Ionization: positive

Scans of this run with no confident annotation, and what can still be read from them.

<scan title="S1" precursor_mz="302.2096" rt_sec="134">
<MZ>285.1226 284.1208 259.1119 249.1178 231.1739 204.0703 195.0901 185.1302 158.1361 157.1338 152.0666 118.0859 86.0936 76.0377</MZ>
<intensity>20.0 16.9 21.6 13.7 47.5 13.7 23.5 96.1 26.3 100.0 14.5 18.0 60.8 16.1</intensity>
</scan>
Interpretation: Ion formula C14H28N3O4+; adduct and structure open. This scan alone may not settle the call. Much of the strong signal is not assigned to this ion.

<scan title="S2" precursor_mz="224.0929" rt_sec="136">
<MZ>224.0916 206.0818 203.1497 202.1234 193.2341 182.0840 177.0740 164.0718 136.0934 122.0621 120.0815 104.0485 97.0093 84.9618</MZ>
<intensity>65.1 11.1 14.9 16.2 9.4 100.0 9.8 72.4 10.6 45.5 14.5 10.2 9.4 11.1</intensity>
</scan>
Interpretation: Ion formula C11H14NO4+; adduct and structure open. This scan alone may not settle the call. Much of the strong signal is not assigned to this ion.

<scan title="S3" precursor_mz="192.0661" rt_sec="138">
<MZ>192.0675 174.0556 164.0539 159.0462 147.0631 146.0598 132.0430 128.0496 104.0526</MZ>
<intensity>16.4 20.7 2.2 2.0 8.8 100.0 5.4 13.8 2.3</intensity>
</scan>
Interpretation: Likely (2-oxo-2,3-dihydro-1H-indol-3-yl)acetic acid, O=C(O)CC1C(O)=Nc2ccccc21 (C10H9NO3, [M+H]+).
Peak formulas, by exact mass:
128.0496 C9H6N+ (CH2O2 + H2O lost)
146.0598 C9H8NO+ (CH2O2 lost)
174.0556 C10H8NO2+ (H2O lost)
192.0675 precursor
Chance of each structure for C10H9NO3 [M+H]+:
(2-oxo-2,3-dihydro-1H-indol-3-yl)acetic acid, O=C(O)CC1C(O)=Nc2ccccc21 0.78
4-hydroxy-1,2-dihydroquinoline-2-carboxylic acid, O=C(O)C1C=C(O)c2ccccc2N1 0.03
other 0.19

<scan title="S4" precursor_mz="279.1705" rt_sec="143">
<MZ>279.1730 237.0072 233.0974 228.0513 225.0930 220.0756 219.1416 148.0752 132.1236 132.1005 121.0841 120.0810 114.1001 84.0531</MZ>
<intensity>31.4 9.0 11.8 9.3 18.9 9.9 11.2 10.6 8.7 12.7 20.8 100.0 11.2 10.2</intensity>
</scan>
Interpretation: [M+H]+ of C15H22N2O3; a weak lead is Phenylalanylisoleucine, CCC(C)C(NC(=O)C(N)Cc1ccccc1)C(=O)O or something close to it.
Peak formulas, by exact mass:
120.0810 C8H10N+ (C7H13NO3 lost)
148.0752 C9H10NO+ (C6H13NO2 lost)
279.1730 precursor

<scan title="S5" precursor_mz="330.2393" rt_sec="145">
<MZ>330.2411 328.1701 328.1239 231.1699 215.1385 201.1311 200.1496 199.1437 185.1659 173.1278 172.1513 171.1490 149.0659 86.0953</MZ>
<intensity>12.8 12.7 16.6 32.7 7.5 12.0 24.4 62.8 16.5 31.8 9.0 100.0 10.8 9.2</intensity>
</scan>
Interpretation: Likely formula C16H31N3O4 ([M+H]+, ion C16H32N3O4+).
Peak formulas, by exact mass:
86.0953 C5H12N+
171.1490 C9H19N2O+ (C7H13NO3 lost)
173.1278 C8H17N2O2+ (C8H15NO2 lost)
185.1659 C10H21N2O+ (C6H11NO3 lost)
199.1437 C10H19N2O2+ (C6H13NO2 lost)
215.1385 C10H19N2O3+ (C6H13NO lost)
231.1699 C11H23N2O3+ (C5H9NO lost)
330.2411 precursor
Chance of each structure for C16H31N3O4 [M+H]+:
Val-Val-Ile, CCC(C)C(NC(=O)C(NC(=O)C(N)C(C)C)C(C)C)C(=O)O 0.23
COC(=O)C(NC(=O)C(NC(=O)C(N)C(C)C)C(C)C)C(C)C 0.04
Val-Val-Leu, CC(C)CC(NC(=O)C(NC(=O)C(N)C(C)C)C(C)C)C(=O)O 0.03
other 0.70

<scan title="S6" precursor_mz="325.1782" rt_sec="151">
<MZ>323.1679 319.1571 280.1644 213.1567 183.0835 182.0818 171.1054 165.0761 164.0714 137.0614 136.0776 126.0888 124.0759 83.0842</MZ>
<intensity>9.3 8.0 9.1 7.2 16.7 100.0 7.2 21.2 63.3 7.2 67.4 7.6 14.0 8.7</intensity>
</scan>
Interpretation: Best ion formula, uncertain: C16H25N2O5+. This scan alone may not settle the call.
Peak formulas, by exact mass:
124.0759 C7H10NO+
164.0714 C9H10NO2+ (C7H15NO3 lost)
182.0818 C9H12NO3+ (C7H13NO2 lost)

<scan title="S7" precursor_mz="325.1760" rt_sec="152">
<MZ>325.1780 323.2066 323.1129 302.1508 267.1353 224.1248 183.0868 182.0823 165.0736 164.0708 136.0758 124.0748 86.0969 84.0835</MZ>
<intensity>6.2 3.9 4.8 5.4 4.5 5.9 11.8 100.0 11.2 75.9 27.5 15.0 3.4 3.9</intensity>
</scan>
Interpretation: Best ion formula, uncertain: C16H25N2O5+. This scan alone may not settle the call.

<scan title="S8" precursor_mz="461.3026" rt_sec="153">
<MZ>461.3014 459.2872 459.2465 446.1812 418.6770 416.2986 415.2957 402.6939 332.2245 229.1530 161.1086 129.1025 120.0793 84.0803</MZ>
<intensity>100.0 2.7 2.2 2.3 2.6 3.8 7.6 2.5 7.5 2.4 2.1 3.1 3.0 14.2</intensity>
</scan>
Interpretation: Precursor loses CH2O2 to 415.2957. Fragments with one fitting formula: 129.1025 C6H13N2O+, 84.0803 C5H10N+. Commonly read as 84.0803 (lysine or pipecolate immonium), though other structures fit. Formula: undetermined. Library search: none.

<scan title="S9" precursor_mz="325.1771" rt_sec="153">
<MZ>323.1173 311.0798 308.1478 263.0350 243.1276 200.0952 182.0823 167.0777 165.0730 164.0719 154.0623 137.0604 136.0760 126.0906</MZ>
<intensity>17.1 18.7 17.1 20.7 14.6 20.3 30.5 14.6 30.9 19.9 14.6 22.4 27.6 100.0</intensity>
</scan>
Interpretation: Best ion formula, uncertain: C16H25N2O5+. This scan alone may not settle the call.

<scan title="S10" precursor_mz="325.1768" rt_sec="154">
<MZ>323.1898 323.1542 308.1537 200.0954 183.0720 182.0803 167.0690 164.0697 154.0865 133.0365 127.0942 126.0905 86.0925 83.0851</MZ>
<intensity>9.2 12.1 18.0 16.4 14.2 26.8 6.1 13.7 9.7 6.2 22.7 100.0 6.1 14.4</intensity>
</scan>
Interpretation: Likely formula C16H24N2O5 ([M+H]+, ion C16H25N2O5+). This scan alone may not settle the call.
Peak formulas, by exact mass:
83.0851 C6H11+
126.0905 C7H12NO+ (C9H13NO4 lost)
154.0865 C8H12NO2+ (C8H13NO3 lost)
164.0697 C9H10NO2+ (C7H15NO3 lost)
167.0690 C9H11O3+ (C7H14N2O2 lost)
182.0803 C9H12NO3+ (C7H13NO2 lost)

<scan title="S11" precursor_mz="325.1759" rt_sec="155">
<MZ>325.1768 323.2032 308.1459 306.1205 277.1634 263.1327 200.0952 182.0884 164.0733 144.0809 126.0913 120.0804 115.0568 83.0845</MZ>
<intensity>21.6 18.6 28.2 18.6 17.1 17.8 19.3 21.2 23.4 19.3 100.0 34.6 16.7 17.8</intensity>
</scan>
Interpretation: Best ion formula, uncertain: C16H25N2O5+. This scan alone may not settle the call.

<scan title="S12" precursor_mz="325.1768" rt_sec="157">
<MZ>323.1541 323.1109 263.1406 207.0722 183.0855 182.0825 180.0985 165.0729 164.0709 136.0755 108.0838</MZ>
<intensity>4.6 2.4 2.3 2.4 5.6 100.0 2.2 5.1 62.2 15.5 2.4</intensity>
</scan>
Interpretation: Best ion formula, uncertain: C16H25N2O5+. This scan alone may not settle the call.

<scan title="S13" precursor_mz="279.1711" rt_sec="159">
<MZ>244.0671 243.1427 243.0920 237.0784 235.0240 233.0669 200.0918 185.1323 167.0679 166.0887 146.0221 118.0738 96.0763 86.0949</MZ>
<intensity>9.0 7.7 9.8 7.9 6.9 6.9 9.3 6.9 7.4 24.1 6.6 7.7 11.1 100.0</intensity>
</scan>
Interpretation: Ion formula C15H23N2O3+; adduct and structure open.

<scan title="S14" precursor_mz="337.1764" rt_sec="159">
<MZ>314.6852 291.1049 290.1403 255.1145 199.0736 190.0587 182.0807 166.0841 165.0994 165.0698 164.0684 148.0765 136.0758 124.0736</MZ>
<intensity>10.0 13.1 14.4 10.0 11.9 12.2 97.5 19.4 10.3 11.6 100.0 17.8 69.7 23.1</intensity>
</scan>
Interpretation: Likely formula C17H24N2O5 ([M+H]+, ion C17H25N2O5+). This scan alone may not settle the call.
Peak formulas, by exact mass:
136.0758 C8H10NO+
148.0765 C9H10NO+ (C8H15NO4 lost)
182.0807 C9H12NO3+ (C8H13NO2 lost)
290.1403 C16H20NO4+ (CH5NO lost)

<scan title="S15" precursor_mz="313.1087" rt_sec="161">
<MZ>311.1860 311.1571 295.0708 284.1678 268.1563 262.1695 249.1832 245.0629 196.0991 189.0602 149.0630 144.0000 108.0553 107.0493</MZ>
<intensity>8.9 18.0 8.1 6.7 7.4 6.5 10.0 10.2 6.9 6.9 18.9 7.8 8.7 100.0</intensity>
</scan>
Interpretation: Best ion formula, uncertain: C18H17O5+. This scan alone may not settle the call.
Peak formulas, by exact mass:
107.0493 C7H7O+

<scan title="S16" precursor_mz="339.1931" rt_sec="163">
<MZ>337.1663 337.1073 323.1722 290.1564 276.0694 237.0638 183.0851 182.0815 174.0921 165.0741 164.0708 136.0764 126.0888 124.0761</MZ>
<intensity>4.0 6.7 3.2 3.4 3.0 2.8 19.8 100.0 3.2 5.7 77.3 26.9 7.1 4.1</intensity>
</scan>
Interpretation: Best ion formula, uncertain: C17H27N2O5+. This scan alone may not settle the call.
Peak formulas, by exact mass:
124.0761 C7H10NO+
136.0764 C8H10NO+
164.0708 C9H10NO2+ (C8H17NO3 lost)
182.0815 C9H12NO3+ (C8H15NO2 lost)

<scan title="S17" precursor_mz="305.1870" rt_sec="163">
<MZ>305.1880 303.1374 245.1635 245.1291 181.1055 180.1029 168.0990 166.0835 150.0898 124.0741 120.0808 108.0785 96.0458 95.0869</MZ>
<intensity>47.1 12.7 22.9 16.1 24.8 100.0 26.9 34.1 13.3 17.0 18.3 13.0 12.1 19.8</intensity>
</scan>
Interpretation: Ion formula C17H25N2O3+; adduct and structure open. This scan alone may not settle the call.

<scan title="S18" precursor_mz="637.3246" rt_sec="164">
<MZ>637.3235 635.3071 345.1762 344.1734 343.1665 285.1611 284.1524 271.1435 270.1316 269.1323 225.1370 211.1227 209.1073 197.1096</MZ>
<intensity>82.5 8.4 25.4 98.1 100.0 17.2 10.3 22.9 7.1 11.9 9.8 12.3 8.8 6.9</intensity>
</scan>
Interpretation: Best ion formula, uncertain: C34H45N4O8+. Another ion of the same compound would help confirm this.
Peak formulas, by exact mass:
209.1073 C14H13N2+
211.1227 C14H15N2+
225.1370 C15H17N2+
271.1435 C16H19N2O2+
284.1524 C17H20N2O2+•
285.1611 C17H21N2O2+
637.3235 precursor

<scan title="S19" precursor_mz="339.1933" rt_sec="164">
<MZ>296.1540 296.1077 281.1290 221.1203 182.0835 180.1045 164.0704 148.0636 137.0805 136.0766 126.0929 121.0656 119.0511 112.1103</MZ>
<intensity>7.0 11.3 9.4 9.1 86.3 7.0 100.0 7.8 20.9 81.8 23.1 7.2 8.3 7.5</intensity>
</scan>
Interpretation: Best ion formula, uncertain: C17H27N2O5+. This scan alone may not settle the call.
Peak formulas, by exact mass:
121.0656 C8H9O+
136.0766 C8H10NO+
164.0704 C9H10NO2+ (C8H17NO3 lost)
182.0835 C12H10N2+•

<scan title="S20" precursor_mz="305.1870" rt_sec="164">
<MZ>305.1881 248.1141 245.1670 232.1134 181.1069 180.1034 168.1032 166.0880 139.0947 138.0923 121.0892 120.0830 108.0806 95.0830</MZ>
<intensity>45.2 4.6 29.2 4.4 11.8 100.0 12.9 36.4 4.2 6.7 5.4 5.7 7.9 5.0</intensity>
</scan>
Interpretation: Best ion formula, uncertain: C17H25N2O3+. This scan alone may not settle the call.

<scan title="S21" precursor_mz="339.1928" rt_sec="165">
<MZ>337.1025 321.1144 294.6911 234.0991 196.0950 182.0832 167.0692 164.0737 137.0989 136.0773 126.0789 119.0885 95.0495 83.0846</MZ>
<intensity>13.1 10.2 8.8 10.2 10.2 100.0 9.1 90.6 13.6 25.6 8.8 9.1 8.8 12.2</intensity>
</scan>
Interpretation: Best ion formula, uncertain: C17H27N2O5+. This scan alone may not settle the call. Much of the strong signal is not assigned to this ion.

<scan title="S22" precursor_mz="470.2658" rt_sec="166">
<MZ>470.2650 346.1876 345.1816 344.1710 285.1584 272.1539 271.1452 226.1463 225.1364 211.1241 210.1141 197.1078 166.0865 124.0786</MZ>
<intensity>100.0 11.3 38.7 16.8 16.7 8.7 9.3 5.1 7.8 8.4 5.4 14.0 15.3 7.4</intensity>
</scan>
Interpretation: Candidate ion formulas, none certain: C26H36N3O5+, score 0.17. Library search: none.

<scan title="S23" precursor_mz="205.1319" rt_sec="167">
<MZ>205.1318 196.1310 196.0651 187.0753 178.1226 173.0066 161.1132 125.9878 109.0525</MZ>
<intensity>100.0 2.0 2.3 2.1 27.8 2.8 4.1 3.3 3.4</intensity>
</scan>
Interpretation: Ion formula C10H18N2NaO+; adduct and structure open. This scan alone may not settle the call.

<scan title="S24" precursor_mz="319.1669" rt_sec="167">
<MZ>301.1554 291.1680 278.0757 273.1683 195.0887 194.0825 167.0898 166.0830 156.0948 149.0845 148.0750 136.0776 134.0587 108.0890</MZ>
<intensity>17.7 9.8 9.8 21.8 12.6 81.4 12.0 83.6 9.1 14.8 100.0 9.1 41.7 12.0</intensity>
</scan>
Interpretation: Ion formula C17H23N2O4+; adduct and structure open. This scan alone may not settle the call.

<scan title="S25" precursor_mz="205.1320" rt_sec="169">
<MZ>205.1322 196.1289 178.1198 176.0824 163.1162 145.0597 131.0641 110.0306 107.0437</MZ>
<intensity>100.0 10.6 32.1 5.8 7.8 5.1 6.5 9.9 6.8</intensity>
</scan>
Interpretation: Ion formula C10H18N2NaO+; adduct and structure open. This scan alone may not settle the call.

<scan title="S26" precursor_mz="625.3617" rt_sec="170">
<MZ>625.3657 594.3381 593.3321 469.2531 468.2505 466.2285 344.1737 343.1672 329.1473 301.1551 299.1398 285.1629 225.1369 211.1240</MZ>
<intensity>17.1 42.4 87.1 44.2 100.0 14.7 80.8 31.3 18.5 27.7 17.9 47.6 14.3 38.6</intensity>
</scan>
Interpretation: Likely formula C34H48N4O7 ([M+H]+, ion C34H49N4O7+). This scan alone may not settle the call.
Peak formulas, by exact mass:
211.1240 C14H15N2+
225.1369 C15H17N2+
285.1629 C22H21+
299.1398 C17H19N2O3+
301.1551 C17H21N2O3+
344.1737 C22H22N3O+
593.3321 C33H45N4O6+ (CH4O lost)
625.3657 precursor

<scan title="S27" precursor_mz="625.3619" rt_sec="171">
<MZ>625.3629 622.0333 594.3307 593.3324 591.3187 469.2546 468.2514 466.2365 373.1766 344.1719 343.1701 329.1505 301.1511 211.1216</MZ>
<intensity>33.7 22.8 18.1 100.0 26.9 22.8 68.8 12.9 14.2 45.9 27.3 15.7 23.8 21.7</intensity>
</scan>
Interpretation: Likely formula C34H48N4O7 ([M+H]+, ion C34H49N4O7+). This scan alone may not settle the call.
Peak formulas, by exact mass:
211.1216 C14H15N2+
301.1511 C12H21N4O5+
329.1505 C18H21N2O4+
343.1701 C24H23O2+
344.1719 C16H26NO7+
373.1766 C20H25N2O5+
466.2365 C31H32NO3+ (C3H17N3O4 lost)
591.3187 C33H43N4O6+ (CH6O lost)
593.3324 C33H45N4O6+ (CH4O lost)
625.3629 precursor

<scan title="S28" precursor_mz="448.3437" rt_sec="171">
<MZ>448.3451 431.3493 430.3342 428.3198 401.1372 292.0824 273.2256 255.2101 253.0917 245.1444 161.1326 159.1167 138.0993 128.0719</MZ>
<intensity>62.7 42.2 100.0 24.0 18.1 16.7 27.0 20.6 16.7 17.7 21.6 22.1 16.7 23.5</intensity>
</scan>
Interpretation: Ion formula C27H46NO4+; adduct and structure open. This scan alone may not settle the call.

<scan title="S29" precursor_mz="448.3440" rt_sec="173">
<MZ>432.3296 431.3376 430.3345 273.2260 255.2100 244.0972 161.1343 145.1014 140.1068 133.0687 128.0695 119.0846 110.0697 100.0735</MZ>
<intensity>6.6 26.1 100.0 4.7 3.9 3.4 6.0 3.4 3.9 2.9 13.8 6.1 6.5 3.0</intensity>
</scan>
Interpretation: Ion formula C27H46NO4+; adduct and structure open. This scan alone may not settle the call.
